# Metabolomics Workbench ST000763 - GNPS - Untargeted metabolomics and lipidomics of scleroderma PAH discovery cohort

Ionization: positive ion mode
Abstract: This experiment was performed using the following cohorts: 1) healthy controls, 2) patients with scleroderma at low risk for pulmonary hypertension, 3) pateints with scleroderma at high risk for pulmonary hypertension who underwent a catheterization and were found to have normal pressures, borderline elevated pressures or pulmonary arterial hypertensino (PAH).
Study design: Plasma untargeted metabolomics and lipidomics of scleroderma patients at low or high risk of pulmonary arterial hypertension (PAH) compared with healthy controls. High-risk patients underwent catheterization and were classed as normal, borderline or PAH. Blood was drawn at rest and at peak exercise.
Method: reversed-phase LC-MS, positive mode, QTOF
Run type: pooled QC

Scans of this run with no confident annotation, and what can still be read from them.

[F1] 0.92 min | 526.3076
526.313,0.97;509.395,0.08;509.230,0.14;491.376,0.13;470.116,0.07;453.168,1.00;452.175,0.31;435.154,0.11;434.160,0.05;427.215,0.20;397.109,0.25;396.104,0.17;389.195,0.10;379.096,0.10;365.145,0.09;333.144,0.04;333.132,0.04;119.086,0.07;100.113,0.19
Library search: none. No confident formula. By mass alone: 119.086 C9H11+, 100.113 C6H14N+.

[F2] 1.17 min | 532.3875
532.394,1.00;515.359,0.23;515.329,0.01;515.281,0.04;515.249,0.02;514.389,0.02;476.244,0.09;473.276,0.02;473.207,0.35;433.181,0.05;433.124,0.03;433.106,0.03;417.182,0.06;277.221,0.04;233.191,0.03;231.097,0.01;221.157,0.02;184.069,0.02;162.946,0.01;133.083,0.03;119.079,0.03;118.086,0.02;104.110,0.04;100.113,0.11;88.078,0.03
Ion formula probably C28H54NO8+. A better scan would help confirm this.

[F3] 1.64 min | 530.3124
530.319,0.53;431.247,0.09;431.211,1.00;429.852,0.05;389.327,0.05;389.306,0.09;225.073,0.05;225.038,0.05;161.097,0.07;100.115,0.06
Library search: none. Formula candidates: C27H48NO7S+ (score 0.17, explains 80%).

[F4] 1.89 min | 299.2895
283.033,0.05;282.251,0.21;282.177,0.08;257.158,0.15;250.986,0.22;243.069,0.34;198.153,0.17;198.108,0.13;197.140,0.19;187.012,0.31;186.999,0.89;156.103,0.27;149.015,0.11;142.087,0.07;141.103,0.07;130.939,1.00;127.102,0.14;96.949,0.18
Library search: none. No confident formula.

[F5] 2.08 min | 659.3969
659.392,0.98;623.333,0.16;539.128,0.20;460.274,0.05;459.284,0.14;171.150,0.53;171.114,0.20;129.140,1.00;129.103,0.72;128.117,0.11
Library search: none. No confident formula. By mass alone: 129.140 C7H17N2+, 129.103 C6H13N2O+.

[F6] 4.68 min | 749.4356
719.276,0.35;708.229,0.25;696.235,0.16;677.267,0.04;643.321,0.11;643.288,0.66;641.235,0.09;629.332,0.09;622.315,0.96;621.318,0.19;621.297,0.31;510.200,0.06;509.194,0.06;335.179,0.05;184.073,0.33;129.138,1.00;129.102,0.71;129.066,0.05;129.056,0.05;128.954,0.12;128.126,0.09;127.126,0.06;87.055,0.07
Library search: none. No confident formula. By mass alone: 129.138 C7H17N2+, 87.055 C3H7N2O+.

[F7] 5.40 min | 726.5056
726.502,1.00 = C38H74NNaO8P+ precursor;667.427,0.16;543.439,0.12;521.458,0.03;184.073,0.03;146.981,0.03 = C2H5NaO4P+
The ion is C38H74NNaO8P+. Likely class: Glycerophospholipids.

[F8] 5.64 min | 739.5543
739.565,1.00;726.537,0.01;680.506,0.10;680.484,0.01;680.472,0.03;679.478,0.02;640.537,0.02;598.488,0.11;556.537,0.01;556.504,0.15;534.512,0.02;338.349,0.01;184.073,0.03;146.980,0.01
Tentatively the lipid SM 35:2;O2 (C40H79N2O6P, [M+Na]+). What was isolated is the M+2 isotope of that ion.

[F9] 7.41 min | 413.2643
413.267,1.00 = C24H38NaO4+ precursor;301.144,0.11 = C16H22NaO4+ (loss of C8H16);301.126,0.03;100.115,0.02
Ion formula probably C24H38NaO4+.
Candidates for C24H38O4 [M+Na]+, with the chance of each: Dioctyl Phthalate, CCCCCCCCOC(=O)c1ccccc1C(=O)OCCCCCCCC 0.32; none of these 0.68

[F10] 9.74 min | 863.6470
863.650,1.00 = C53H92KO6+ precursor;846.746,0.01;846.721,0.01;805.569,0.01;804.676,0.01;803.479,0.01;781.552,0.01;762.610,0.01;604.539,0.14 = C41H73K+•;603.545,0.04 = C38H76KO2+;579.528,0.01 = C39H72K+;577.504,0.01;576.508,0.06 = C39H69K+•;575.503,0.03 = C37H67O4+;564.485,0.01;467.421,0.01;88.115,0.04;88.078,0.02
Ion formula probably C53H92KO6+.

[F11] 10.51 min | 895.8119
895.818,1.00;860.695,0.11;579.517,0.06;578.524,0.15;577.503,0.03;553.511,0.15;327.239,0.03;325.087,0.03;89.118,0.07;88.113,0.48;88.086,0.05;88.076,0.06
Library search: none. No confident formula. By mass alone: 88.113 C5H14N+, 88.086 C3H10N3+, 88.076 C4H10NO+.

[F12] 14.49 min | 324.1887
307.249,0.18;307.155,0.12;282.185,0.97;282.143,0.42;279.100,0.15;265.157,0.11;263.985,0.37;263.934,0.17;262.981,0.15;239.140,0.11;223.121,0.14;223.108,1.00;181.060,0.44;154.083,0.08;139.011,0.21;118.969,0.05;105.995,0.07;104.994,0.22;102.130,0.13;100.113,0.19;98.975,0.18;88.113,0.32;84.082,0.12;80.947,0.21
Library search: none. No confident formula. Neutral losses: C3H6 to 282.143. By mass alone: 100.113 C6H14N+, 88.113 C5H14N+, 84.082 C5H10N+.

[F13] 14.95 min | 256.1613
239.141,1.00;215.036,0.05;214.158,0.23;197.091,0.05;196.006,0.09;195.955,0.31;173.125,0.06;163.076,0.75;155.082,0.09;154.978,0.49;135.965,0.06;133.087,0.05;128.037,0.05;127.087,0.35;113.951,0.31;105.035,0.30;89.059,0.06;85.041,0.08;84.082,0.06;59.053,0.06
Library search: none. No confident formula. By mass alone: 89.059 C4H9O2+.

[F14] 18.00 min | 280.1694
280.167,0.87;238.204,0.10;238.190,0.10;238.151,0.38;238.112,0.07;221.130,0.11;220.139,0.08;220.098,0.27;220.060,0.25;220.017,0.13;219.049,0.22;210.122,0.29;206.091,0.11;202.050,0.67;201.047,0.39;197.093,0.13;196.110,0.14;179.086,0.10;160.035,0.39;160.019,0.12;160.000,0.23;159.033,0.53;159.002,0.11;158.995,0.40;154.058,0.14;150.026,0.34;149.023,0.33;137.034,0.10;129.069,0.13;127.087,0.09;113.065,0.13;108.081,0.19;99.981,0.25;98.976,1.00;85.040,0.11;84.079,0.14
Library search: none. No confident formula. By mass alone: 108.081 C7H10N+.
